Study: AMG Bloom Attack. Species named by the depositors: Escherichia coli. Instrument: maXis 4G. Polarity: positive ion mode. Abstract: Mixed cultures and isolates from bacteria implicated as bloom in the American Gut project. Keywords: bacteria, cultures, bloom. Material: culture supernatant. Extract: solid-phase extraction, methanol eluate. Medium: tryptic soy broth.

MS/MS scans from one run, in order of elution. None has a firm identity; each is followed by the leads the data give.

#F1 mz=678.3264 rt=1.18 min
110.071   2, 130.050   3 <C5H8NO3+>, 147.077   8 <C5H11N2O3+>, 165.079   7, 172.053   3, 189.079   8, 190.062   21 <C9H8N3O2+>, 193.073   8, 217.073   12, 218.057   4, 227.105   2, 235.084   59, 236.088   7, 244.132   25, 245.133   2, 294.122   12, 304.107   48, 305.110   5, 322.117   27, 323.121   4, 357.219   2, 389.194   4, 400.186   4, 407.207   7, 417.192   7, 435.203   24, 436.208   5, 678.326   100 <precursor>
ID: Ion formula probably C29H44N9O10+. Estimated probability 0.84.

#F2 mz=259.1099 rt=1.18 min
84.044   19 <C4H6NO+>, 84.080   3, 86.096   6, 91.054   8 <C7H7+>, 103.055   4 <C8H7+>, 110.071   2, 118.070   1, 119.054   1, 120.080   100 <C8H10N+>, 121.083   9, 129.103   6, 130.065   5 <C9H8N+>, 131.050   1, 156.064   1, 156.081   2, 157.078   3, 158.093   2, 163.083   1, 175.088   10 <C10H11N2O+ loss of C4H4O2>, 186.092   8 <C12H12NO+ loss of C2H3NO2>, 188.071   3, 197.132   2, 203.081   10 <C11H11N2O2+ loss of C3H4O>, 231.115   37, 232.118   7, 245.095   15, 253.126   1, 259.109   10 <precursor>
ID: Ion formula probably C14H15N2O3+. Estimated probability 0.64.

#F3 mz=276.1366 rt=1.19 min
84.044   13 <C4H6NO+>, 120.081   73 <C8H10N+>, 121.083   5, 186.093   7 <C12H12NO+ loss of C2H6N2O2>, 203.120   1, 231.115   59 <C13H15N2O2+ loss of CH3NO>, 232.118   7, 259.110   100, 260.113   15, 276.138   4
ID: Composition C14H18N3O3+; not identified further. Estimated probability 1.00.
Chance of each structure for C14H17N3O3 [M+H]+: Cyclo(S-Phe-S-Gln), NC(=O)CCC1NC(=O)C(Cc2ccccc2)NC1=O: 0.30; none of these: 0.70

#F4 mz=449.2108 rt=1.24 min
86.096   4 <C5H12N+>, 104.052   100 <C4H10NS+>, 105.056   5, 106.048   4, 112.076   5 <C6H10NO+>, 116.070   53 <C5H10NO2+>, 130.086   27 <C6H12NO2+>, 141.066   7 <C6H9N2O2+>, 157.098   9 <C7H13N2O2+>, 173.093   9 <C7H13N2O3+>, 175.108   23 <C7H15N2O3+>, 185.093   65 <C8H13N2O3+>, 186.097   5, 203.104   69 <C8H15N2O4+>, 204.106   6, 247.113   99 <C15H19OS+>, 248.115   12, 249.109   4, 271.115   5, 272.109   5 <C16H18NOS+>, 289.124   4, 316.135   85, 317.138   12, 318.134   4, 334.147   17, 387.174   4, 431.198   4 <C18H31N4O6S+ loss of H2O>, 449.208   12 <precursor>
ID: [M+H]+ of C18H32N4O7S; probably CSCCC(NC(=O)C(NC(=O)C(N)C(C)O)C(C)O)C(=O)N1CCCC1C(=O)O or a near isomer. Estimated probability 0.78.
Chance of each structure for C18H32N4O7S [M+H]+: CSCCC(NC(=O)C(NC(=O)C(N)C(C)O)C(C)O)C(=O)N1CCCC1C(=O)O: 0.78; none of these: 0.22

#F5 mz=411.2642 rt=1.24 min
86.097   1, 110.071   7 <C5H8N3+>, 116.071   6 <C5H10NO2+>, 120.080   6 <C8H10N+>, 136.075   1, 156.078   10, 171.151   6, 183.151   2, 186.096   1, 197.130   2, 199.146   5 <C15H19+>, 213.125   100, 214.128   9, 215.131   1, 226.118   1, 316.190   2
ID: [M+H]+ of C20H34N4O5; probably CC(C)C(N)C(=O)NC(C(=O)N1CCCC1C(=O)N1CCCC1C(=O)O)C(C)C or a near isomer. Class: Polypeptides. Estimated probability 0.76.
Chance of each structure for C20H34N4O5 [M+H]+: CC(C)C(N)C(=O)NC(C(=O)N1CCCC1C(=O)N1CCCC1C(=O)O)C(C)C: 0.76; none of these: 0.24

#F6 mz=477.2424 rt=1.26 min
86.095   2, 110.071   4 <C5H8N3+>, 116.071   4 <C5H10NO2+>, 120.080   2, 124.039   4, 129.103   3, 144.081   3, 150.055   11 <C8H8NO2+>, 151.063   15, 157.098   13 <C7H13N2O2+>, 167.080   2, 168.067   11, 181.096   2, 185.092   2, 205.065   2, 214.055   21, 217.099   2, 229.156   100, 230.116   6 <C14H16NO2+>, 230.159   13, 249.092   42, 250.095   5, 251.091   2, 360.691   26, 361.194   6 <C16H29N2O7+>, 376.194   2, 413.241   3, 477.241   9 <precursor>
ID: C20H37N4O7S+; most likely C20H36N4O7S as [M+H]+. No structure assigned. A better scan would help confirm this. Estimated probability 0.75.

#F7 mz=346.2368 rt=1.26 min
84.081   9 <C5H10N+>, 86.096   78 <C5H12N+>, 87.098   4, 110.069   4 <C5H8N3+>, 116.070   10 <C5H10NO2+>, 120.064   4 <C4H10NO3+>, 120.078   3, 129.102   6 <C6H13N2O+>, 141.102   3, 147.113   2, 157.097   4, 171.150   2, 195.152   7, 199.182   100, 200.185   9, 205.104   9, 217.119   3, 218.124   3, 227.177   38 <C12H23N2O2+>, 228.180   5, 230.133   3, 233.151   12, 244.126   3, 326.167   9, 328.190   2, 328.226   5, 330.205   3, 344.178   13
ID: C16H32N3O5+; most likely C16H31N3O5 as [M+H]+. No structure assigned. Class: Polypeptides. Estimated probability 0.94.

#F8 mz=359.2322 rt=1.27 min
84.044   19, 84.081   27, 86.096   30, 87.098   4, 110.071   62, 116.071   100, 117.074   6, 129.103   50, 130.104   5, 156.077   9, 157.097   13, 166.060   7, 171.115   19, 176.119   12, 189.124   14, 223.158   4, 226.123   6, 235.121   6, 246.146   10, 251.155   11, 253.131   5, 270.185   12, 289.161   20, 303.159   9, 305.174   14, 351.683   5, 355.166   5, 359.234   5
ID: Fragments with one fitting formula: 116.071 C5H10NO2+, 86.096 C5H12N+, 84.081 C5H10N+. Candidate ion formulas, none certain: C21H31N2O3+ (87% of fragment height). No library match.

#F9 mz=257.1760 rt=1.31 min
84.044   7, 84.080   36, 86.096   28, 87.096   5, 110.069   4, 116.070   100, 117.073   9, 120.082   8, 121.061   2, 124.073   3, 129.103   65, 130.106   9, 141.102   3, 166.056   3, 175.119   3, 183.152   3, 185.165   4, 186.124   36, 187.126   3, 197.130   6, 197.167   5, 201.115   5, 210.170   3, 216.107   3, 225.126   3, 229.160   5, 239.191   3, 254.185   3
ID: Fragments with one fitting formula: 86.096 C5H12N+, 84.080 C5H10N+. Formula: undetermined. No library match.

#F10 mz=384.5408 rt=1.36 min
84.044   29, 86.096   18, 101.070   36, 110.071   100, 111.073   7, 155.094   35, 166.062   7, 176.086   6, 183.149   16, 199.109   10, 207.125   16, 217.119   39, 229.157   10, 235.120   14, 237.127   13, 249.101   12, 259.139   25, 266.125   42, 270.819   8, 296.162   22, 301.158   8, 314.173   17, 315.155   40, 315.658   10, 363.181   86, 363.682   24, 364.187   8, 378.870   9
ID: Fragments with one fitting formula: 101.070 C4H9N2O+, 86.096 C5H12N+. Formula: undetermined. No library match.

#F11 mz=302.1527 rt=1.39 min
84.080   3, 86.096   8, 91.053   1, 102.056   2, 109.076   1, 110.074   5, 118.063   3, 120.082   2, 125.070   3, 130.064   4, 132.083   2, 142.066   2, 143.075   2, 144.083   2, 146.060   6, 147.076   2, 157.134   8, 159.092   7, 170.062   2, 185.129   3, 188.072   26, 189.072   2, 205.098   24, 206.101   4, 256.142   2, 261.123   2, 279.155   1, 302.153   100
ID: Fragments with one fitting formula: 142.066 C10H8N+, 102.056 C4H8NO2+, 86.096 C5H12N+, 84.080 C5H10N+. Candidate ion formulas, none certain: C13H24N3O3S+ (94% of fragment height). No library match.

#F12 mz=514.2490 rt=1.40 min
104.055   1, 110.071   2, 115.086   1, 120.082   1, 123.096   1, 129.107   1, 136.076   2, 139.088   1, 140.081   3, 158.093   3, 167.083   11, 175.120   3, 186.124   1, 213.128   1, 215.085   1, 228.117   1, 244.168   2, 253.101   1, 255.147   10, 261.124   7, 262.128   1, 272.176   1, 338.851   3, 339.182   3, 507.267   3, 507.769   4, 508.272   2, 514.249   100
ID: Fragments with one fitting formula: 115.086 C5H11N2O+. Formula: undetermined. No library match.

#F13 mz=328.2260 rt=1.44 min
84.080   1, 86.096   43 <C5H12N+>, 87.099   2, 110.070   2, 116.071   100 <C5H10NO2+>, 117.073   5, 129.102   1, 147.113   1, 183.151   1, 185.166   100 <C10H21N2O+>, 186.170   10, 211.109   1, 211.148   1, 213.162   58, 214.166   6, 229.157   7, 230.160   1, 244.169   1, 318.167   1, 328.229   2
ID: [M+H]+ of C16H29N3O4; a weak lead is Ile-Val-Pro, CCC(C)C(N)C(=O)NC(C(=O)N1CCCC1C(=O)O)C(C)C or something close to it. Class: Carboxylic acids and derivatives. Estimated probability 0.52.
Chance of each structure for C16H29N3O4 [M+H]+: Val-Leu-Pro, CC(C)CC(NC(=O)C(N)C(C)C)C(=O)N1CCCC1C(=O)O: 0.29; Val-Ile-Pro, CCC(C)C(NC(=O)C(N)C(C)C)C(=O)N1CCCC1C(=O)O: 0.14; Ile-Val-Pro, CCC(C)C(N)C(=O)NC(C(=O)N1CCCC1C(=O)O)C(C)C: 0.06; Leu-Val-Pro, CC(C)CC(N)C(=O)NC(C(=O)N1CCCC1C(=O)O)C(C)C: 0.05; none of these: 0.46

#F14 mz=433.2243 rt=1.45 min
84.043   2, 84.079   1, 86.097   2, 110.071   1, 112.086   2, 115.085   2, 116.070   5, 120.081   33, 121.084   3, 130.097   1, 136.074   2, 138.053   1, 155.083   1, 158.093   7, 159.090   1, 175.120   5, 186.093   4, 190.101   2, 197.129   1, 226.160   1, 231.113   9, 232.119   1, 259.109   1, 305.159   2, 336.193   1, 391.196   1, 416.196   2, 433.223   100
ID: Candidate ion formulas, none certain: C25H29N4O3+ (93% of fragment height); C22H33N4O3S+ (97% of fragment height). If right, neutral C25H28N4O3, [M+H]+. If C25H29N4O3+: fragments: 416.196 C25H26N3O3+, 305.159 C15H21N4O3+, 231.113 C13H15N2O2+, 186.093 C12H12NO+, 158.093 C6H12N3O2+, 130.097 C5H12N3O+, 120.081 C8H10N+, 116.070 C5H10NO2+, 115.085 C5H11N2O+, 112.086 C5H10N3+, 86.097 C5H12N+. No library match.

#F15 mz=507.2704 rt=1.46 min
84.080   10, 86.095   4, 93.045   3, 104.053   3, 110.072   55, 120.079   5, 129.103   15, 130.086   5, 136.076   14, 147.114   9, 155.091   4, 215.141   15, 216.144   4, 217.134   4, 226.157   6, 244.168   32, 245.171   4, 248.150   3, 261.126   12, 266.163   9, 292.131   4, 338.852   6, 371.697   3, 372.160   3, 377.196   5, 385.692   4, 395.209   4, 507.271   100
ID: Fragments with one fitting formula: 129.103 C6H13N2O+, 86.095 C5H12N+, 84.080 C5H10N+. Formula: undetermined. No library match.

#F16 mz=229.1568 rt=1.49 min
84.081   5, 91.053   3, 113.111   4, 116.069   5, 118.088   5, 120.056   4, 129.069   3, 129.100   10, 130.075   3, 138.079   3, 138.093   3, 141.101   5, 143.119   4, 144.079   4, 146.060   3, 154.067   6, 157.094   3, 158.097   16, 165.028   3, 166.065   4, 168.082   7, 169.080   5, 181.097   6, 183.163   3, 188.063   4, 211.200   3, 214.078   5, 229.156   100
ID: Ion formula probably C11H21N2O3+. A better scan would help confirm this.

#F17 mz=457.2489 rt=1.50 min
107.049   4, 136.076   10 <C8H10NO+>, 154.075   4, 155.082   4 <C7H11N2O2+>, 169.135   2, 197.130   47 <C15H17+>, 198.134   5, 233.130   2, 261.126   100 <C19H17O+>, 262.129   15, 263.135   1, 324.665   2, 327.716   1
ID: [M+H]+ of C24H32N4O5; a weak lead is Mabetailiamide, CC(C)C1NC(=O)C2CCCN2C(=O)C(Cc2ccc(O)cc2)NC(=O)C2CCCN2C1=O or something close to it. Class: Carboxylic acids and derivatives. Estimated probability 0.60.
Chance of each structure for C24H32N4O5 [M+H]+: Mabetailiamide, CC(C)C1NC(=O)C2CCCN2C(=O)C(Cc2ccc(O)cc2)NC(=O)C2CCCN2C1=O: 0.60; none of these: 0.40

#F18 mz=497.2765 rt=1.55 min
86.096   4 <C5H12N+>, 110.071   2, 127.087   17 <C6H11N2O+>, 129.103   2, 130.065   1, 133.061   3, 155.082   18 <C7H11N2O2+>, 183.151   1, 213.088   3, 230.115   100, 231.119   10, 232.121   1, 240.172   4, 261.127   3, 268.170   6 <C18H22NO+>, 343.201   2, 365.220   2, 366.198   2, 366.700   2, 479.307   1, 497.277   10 <precursor>
ID: [M+H]+ of C22H36N6O7; a weak lead is CCC(C)C(NC(=O)C1CCCN1C(=O)CN)C(=O)N1CCCC1C(=O)NC(CC(N)=O)C(=O)O or something close to it. Estimated probability 0.52.
Chance of each structure for C22H36N6O7 [M+H]+: CCC(C)C(NC(=O)C1CCCN1C(=O)CN)C(=O)N1CCCC1C(=O)NC(CC(N)=O)C(=O)O: 0.30; CC(C)CC(NC(=O)C1CCCN1C(=O)CN)C(=O)N1CCCC1C(=O)NC(CC(N)=O)C(=O)O (in silico): 0.10; none of these: 0.60

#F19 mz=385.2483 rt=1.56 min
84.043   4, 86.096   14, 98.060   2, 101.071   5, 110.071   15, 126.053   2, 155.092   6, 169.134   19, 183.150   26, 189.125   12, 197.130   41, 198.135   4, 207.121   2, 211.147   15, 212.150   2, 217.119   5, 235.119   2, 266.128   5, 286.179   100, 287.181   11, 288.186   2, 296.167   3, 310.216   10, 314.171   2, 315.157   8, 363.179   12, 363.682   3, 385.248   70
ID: Fragments with one fitting formula: 86.096 C5H12N+. Candidate ion formulas, none certain: C23H33N2O3+ (85% of fragment height). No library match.
